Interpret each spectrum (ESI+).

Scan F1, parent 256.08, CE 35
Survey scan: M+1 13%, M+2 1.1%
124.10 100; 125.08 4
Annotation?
Composition C11H14NO6+; not identified further. This scan alone may not settle the call. tR 7.0 min.

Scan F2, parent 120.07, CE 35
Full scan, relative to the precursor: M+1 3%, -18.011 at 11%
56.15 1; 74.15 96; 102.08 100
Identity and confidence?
Ion formula probably C4H10NO3+. This scan alone may not settle the call. tR 5.9 min.

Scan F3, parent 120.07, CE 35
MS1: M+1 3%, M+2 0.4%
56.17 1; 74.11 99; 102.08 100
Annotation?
Ion formula probably C4H10NO3+. This scan alone may not settle the call. tR 5.8 min.

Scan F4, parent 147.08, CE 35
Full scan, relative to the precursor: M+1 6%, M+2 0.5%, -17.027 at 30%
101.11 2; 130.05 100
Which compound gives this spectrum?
Ion formula probably C5H11N2O3+. This scan alone may not settle the call. tR 5.9 min.

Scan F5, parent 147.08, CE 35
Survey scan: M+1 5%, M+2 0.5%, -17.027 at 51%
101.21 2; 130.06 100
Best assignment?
Ion formula probably C5H11N2O3+. This scan alone may not settle the call. tR 5.9 min.

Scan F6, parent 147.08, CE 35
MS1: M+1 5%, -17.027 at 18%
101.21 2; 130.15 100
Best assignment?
Ion formula probably C5H11N2O3+. This scan alone may not settle the call. tR 5.9 min.

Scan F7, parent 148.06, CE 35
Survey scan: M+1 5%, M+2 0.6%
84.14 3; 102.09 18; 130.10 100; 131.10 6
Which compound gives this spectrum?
Ion formula probably C5H10NO4+. This scan alone may not settle the call. tR 6.0 min.

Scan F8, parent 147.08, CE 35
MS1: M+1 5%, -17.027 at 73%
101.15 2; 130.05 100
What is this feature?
Ion formula probably C5H11N2O3+. This scan alone may not settle the call. Estimated probability 0.88. tR 6.0 min.

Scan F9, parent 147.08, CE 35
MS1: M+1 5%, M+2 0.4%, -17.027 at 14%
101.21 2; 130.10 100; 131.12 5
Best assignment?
Ion formula probably C5H11N2O3+. Another ion of the same compound would help confirm this. tR 5.8 min.

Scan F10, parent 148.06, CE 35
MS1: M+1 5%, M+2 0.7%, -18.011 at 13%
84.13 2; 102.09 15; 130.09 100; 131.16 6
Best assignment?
Ion formula probably C5H10NO4+. This scan alone may not settle the call. tR 5.9 min.

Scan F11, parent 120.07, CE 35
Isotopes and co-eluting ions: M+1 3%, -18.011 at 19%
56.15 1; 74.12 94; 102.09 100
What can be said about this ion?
Ion formula probably C4H10NO3+. This scan alone may not settle the call. tR 5.9 min.

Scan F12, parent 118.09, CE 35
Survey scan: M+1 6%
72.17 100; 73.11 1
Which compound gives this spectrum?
Ion formula probably C5H12NO2+. This scan alone may not settle the call. tR 7.1 min.

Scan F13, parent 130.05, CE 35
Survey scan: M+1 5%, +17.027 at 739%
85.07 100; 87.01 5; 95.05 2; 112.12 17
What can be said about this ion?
Ion formula probably C5H8NO3+. tR 5.8 min.

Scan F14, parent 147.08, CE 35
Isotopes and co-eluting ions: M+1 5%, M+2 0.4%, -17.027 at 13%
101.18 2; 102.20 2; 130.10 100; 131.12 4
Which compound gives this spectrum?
Ion formula probably C5H11N2O3+. This scan alone may not settle the call. tR 5.8 min.

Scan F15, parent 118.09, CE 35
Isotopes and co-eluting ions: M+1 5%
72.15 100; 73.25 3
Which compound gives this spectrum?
Ion formula probably C5H12NO2+. This scan alone may not settle the call. tR 7.1 min.

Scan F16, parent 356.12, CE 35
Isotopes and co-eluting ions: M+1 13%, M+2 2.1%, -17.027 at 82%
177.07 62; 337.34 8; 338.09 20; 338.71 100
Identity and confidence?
Ion formula probably C12H22NO11+. Another ion of the same compound would help confirm this. tR 7.0 min.

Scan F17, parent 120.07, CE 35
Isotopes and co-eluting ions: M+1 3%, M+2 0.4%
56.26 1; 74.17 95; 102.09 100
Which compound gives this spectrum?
Ion formula probably C4H10NO3+. This scan alone may not settle the call. tR 5.8 min.

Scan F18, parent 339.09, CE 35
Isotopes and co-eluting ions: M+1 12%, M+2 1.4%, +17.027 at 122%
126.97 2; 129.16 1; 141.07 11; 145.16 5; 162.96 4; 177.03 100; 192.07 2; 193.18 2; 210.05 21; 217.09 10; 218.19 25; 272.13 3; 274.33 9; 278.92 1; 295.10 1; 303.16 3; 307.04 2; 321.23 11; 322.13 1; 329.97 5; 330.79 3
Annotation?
Ion formula probably C12H19O11+. This scan alone may not settle the call. tR 7.0 min.

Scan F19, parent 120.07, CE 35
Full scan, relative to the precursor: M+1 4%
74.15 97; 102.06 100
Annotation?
Ion formula probably C4H10NO3+. This scan alone may not settle the call. tR 5.9 min.

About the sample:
Listed for the study as a whole: Physcomitrium patens, blank sample
Mass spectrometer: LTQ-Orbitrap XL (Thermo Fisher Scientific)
Sample: organism: Physcomitrium patens; tissue: gametophore; strain: Gransden; treatment: control
Project: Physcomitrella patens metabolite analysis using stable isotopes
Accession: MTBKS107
